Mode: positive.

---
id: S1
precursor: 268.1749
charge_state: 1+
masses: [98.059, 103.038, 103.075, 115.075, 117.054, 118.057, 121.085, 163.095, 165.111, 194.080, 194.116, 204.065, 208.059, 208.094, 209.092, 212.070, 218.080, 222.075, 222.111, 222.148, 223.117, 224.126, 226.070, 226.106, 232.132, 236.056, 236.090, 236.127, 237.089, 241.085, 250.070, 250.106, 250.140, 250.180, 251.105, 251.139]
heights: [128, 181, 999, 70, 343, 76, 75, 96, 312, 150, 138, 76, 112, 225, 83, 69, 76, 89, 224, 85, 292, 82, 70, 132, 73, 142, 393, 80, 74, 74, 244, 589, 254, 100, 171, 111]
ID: Tentative composition C11H26NO6+. Observed at 2.6 min.

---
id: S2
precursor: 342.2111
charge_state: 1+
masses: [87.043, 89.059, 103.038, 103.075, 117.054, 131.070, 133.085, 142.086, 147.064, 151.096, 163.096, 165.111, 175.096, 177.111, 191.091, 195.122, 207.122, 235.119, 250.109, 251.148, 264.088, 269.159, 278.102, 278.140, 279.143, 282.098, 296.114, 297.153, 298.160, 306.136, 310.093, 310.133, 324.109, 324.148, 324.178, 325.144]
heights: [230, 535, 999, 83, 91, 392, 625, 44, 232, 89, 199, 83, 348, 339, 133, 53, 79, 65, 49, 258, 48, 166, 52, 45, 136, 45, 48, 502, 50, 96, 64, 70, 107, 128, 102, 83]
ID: Tentatively CCOC(=O)COCCOCCOCCOCCOCCO or a related isomer (C14H28O8, [M+NH4]+). (p = 0.51). Observed at 2.7 min.
Candidates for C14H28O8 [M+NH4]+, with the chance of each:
  0.42 CCOC(=O)COCCOCCOCCOCCOCCO
  0.58 something else
Assigned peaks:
  297.153 C12H25O8+ (C2H7N lost)
  269.159 C11H25O7+ (C3H7NO lost)
  251.148 C11H23O6+ (C3H9NO2 lost)
  207.122 C9H19O5+ (C5H13NO3 lost)
  195.122 C8H19O5+ (C6H13NO3 lost)
  177.111 C8H17O4+ (C6H15NO4 lost)
  175.096 C8H15O4+ (C6H17NO4 lost)
  165.111 C7H17O4+ (C7H15NO4 lost)
  163.096 C7H15O4+ (C7H17NO4 lost)
  151.096 C6H15O4+ (C8H17NO4 lost)
  147.064 C6H11O4+ (C8H21NO4 lost)
  133.085 C6H13O3+
  131.070 C6H11O3+
  117.054 C5H9O3+
  103.075 C5H11O2+
  103.038 C4H7O3+
  89.059 C4H9O2+
  87.043 C4H7O2+

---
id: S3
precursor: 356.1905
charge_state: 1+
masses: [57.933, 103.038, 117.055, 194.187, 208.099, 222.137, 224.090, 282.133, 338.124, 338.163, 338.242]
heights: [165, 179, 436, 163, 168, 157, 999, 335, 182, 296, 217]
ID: Tentative composition C14H30NO9+. This scan alone may not settle the call. Observed at 2.7 min.

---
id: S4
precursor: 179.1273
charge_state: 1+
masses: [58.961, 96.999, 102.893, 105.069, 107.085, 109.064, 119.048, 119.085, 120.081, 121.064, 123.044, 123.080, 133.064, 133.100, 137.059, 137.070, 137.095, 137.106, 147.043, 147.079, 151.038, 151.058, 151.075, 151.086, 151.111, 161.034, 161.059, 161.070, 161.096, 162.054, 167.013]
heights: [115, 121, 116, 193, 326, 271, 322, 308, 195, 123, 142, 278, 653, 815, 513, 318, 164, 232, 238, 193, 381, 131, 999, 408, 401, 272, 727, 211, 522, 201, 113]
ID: Low-mass fragments fit 137.106 C8H13N2+. No formula scored well. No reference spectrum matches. Observed at 2.8 min.

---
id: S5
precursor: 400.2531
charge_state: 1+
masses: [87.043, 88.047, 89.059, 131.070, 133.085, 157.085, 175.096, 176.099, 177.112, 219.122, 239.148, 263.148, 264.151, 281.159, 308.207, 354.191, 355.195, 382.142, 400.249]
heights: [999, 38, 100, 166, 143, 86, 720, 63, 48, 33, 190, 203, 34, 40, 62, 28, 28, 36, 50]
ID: C17H38NO9+; most likely C17H34O9 as [M+NH4]+. No structure assigned. (p = 0.81). Observed at 2.8 min.
Assigned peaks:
  400.249 C17H38NO9+ precursor
  239.148 C10H23O6+ (C7H15NO3 lost)
  177.112 C8H17O4+
  175.096 C8H15O4+
  157.085 C8H13O3+
  133.085 C6H13O3+
  131.070 C6H11O3+
  89.059 C4H9O2+
  87.043 C4H7O2+

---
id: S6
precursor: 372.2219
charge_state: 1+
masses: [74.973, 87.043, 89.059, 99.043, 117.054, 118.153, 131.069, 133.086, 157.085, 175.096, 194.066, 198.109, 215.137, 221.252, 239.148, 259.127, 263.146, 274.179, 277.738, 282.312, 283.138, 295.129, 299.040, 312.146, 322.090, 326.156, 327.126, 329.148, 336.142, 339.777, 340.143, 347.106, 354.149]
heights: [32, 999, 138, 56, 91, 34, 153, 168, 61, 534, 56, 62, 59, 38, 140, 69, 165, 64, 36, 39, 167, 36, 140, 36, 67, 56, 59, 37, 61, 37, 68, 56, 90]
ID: C15H34NO9+; most likely C15H30O9 as [M+NH4]+. No structure assigned. (p = 0.81). Observed at 2.8 min.
Candidates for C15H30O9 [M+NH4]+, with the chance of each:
  0.33 O=C(O)CCOCCOCCOCCOCCOCCOCCO
  0.67 something else
Assigned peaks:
  283.138 C11H23O8+ (C4H11NO lost)
  263.146 C12H23O6+ (C3H11NO3 lost)
  239.148 C10H23O6+ (C5H11NO3 lost)
  175.096 C8H15O4+ (C7H19NO5 lost)
  157.085 C8H13O3+
  133.086 C6H13O3+
  131.069 C6H11O3+
  117.054 C5H9O3+
  99.043 C5H7O2+
  89.059 C4H9O2+
  87.043 C4H7O2+

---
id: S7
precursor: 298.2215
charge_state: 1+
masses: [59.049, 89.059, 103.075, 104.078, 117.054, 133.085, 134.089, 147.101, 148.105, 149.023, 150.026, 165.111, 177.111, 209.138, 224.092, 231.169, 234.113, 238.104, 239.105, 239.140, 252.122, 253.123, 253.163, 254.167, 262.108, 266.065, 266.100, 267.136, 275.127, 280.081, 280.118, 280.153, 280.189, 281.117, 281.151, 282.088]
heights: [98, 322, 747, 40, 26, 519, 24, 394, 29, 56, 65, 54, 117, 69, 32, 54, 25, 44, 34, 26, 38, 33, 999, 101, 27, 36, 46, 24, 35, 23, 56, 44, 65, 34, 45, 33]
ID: Tentative composition C13H32NO6+. (p = 0.57). Observed at 3.0 min.
Assigned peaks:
  253.163 C11H25O6+ (C2H7N lost)
  209.138 C9H21O5+ (C4H11NO lost)
  165.111 C7H17O4+ (C6H15NO2 lost)
  147.101 C7H15O3+ (C6H17NO3 lost)
  133.085 C6H13O3+ (C7H19NO3 lost)
  103.075 C5H11O2+ (C8H21NO4 lost)
  89.059 C4H9O2+
  59.049 C3H7O+

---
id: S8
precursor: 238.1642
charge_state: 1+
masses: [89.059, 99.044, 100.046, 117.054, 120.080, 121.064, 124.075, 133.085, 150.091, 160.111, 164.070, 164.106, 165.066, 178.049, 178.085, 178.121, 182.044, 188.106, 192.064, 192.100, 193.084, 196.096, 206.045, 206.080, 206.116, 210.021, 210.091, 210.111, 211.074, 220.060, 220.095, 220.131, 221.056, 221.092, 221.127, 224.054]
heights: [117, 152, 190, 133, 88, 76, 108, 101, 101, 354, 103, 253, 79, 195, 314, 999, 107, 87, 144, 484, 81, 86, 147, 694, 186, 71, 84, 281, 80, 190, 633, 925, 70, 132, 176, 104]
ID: Tentative composition C10H24NO5+. The call may need more than this one scan. Observed at 3.1 min.

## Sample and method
Source given for the study: environmental samples
MS platform: LTQ Orbitrap Elite
This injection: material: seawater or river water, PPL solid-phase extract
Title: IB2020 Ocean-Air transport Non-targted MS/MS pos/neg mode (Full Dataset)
